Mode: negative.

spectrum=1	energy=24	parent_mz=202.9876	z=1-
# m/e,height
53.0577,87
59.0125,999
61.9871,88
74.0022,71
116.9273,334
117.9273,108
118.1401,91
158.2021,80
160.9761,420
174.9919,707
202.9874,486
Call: Mass differences fit CO to 174.9919, C2H2O to 160.9761. Formula candidates: C5H4N2O5P- (score 0.18, explains 63%). Eluted at 5.8 min.

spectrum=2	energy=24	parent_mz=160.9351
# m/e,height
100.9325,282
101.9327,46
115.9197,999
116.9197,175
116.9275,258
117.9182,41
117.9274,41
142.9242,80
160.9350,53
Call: Reads as inorganic or metal-containing ion. (p = 0.80). Eluted at 5.9 min.

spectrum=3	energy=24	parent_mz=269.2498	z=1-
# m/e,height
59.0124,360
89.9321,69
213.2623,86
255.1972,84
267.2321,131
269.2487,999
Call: The ion is C17H33O2-. This scan alone may not settle the call. The spectrum may be mixed. Eluted at 5.9 min.

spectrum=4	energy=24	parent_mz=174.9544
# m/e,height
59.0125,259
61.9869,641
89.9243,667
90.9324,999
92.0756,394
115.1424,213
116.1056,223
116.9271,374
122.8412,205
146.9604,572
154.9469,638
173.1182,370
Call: Reads as inorganic or metal-containing ion. (p = 0.80). Eluted at 5.9 min.

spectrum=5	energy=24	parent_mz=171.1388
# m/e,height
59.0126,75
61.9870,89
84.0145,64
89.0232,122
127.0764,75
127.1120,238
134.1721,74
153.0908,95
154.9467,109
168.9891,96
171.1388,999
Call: The ion is C10H19O2-. This scan alone may not settle the call. The spectrum may be mixed. Eluted at 5.9 min.

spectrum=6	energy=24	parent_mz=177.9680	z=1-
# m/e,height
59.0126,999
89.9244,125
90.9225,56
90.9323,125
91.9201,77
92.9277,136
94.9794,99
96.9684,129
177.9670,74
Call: Reads as inorganic or metal-containing ion. (p = 0.80). Eluted at 5.9 min.

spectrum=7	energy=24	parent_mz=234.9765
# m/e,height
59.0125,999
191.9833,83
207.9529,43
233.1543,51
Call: Formula candidates: C6H4ClN2O6- (score 0.33, explains 47%); C3H9O8P2- (score 0.09, explains 42%). Eluted at 5.9 min.

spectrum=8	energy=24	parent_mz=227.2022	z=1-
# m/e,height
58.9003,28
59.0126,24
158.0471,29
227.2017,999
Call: The ion is C14H27O2-. This scan alone may not settle the call. Eluted at 5.9 min.

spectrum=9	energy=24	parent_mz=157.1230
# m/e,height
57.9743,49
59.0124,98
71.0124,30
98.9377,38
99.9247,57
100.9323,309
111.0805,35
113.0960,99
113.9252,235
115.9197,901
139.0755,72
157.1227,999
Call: Best ion formula, uncertain: C9H17O2-. Much of the strong signal is not assigned to this ion. Eluted at 5.9 min.

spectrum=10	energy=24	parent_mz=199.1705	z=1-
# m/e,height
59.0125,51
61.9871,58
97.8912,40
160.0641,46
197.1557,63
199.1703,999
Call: The ion is C12H23O2-. Eluted at 5.9 min.

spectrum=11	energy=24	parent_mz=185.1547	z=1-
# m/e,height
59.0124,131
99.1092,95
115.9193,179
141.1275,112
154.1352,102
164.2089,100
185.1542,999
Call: Best ion formula, uncertain: C11H21O2-. Eluted at 6.0 min.

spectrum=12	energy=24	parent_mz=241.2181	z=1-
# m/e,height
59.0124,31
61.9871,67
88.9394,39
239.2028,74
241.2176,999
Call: The ion is C15H29O2-. Eluted at 6.0 min.

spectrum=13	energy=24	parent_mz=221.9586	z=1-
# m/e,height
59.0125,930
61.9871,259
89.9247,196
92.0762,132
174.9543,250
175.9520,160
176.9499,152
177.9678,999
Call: Reads as inorganic or metal-containing ion. (p = 0.80). Eluted at 6.0 min.

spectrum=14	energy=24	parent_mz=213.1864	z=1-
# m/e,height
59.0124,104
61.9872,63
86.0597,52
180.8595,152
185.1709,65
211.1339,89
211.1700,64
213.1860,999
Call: Best ion formula, uncertain: C13H25O2-. Eluted at 6.0 min.

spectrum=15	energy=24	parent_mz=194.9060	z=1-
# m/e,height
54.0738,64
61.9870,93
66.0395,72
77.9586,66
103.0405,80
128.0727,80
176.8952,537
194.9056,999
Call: Reads as inorganic or metal-containing ion. This scan alone may not settle the call. (p = 0.78). Eluted at 6.0 min.

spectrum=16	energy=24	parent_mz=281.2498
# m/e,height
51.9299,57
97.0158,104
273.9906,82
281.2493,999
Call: The ion is C18H33O2-. This scan alone may not settle the call. Eluted at 6.0 min.

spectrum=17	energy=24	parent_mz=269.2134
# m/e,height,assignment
50.0615,77,
59.0125,594,C2H3O2-
122.9356,90,
238.8700,116,
267.2340,210,
269.2133,999,precursor
Call: Best ion formula, uncertain: C16H29O3-. This scan alone may not settle the call. (p = 0.84) The spectrum may be mixed. Eluted at 6.0 min.

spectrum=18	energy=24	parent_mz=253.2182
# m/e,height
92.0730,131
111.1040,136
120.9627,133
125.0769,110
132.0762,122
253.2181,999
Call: Best ion formula, uncertain: C16H29O2-. This scan alone may not settle the call. Eluted at 6.0 min.

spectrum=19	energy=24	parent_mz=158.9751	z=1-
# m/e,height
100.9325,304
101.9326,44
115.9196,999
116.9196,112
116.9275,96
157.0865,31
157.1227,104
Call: Reads as inorganic or metal-containing ion. (p = 0.80). Eluted at 6.0 min.

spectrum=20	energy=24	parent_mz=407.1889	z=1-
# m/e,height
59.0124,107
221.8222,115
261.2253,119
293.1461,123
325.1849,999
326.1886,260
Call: Formula candidates: C22H31O5S- (score 0.08, explains 77%). Eluted at 6.0 min.

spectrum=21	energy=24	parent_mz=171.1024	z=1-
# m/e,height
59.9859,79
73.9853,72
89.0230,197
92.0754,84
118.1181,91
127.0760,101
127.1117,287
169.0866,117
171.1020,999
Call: Best ion formula, uncertain: C9H15O3-. This scan alone may not settle the call. The spectrum may be mixed. Eluted at 6.0 min.

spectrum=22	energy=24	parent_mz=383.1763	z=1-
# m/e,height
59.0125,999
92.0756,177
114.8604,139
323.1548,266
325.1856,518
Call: Mass differences fit C2H4O2 to 323.1548. Formula candidates: C22H24FN2O3- (score 0.16, explains 88%). Eluted at 6.0 min.

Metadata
Organism or sample type: Homo sapiens
Acquired on: Thermo Q Exactive Orbitrap
Preparation in this study: Cells extracted with cold methanol (2e6 cells/mL), 30 min at -20C, clarified by centrifugation. Reversed-phase UPLC HSS T3, Q Exactive Orbitrap, top10 DDA, positive and negative modes; LipidSearch.
Strain: K562
Material: cultured cells
Genotype: IFITM3 overexpression
This injection: group: K562 Oe-IFITM3; chromatography: Reversed phase; ACQUITY UPLC HSS T3 (150 x 2.1mm,1.8um)
Title: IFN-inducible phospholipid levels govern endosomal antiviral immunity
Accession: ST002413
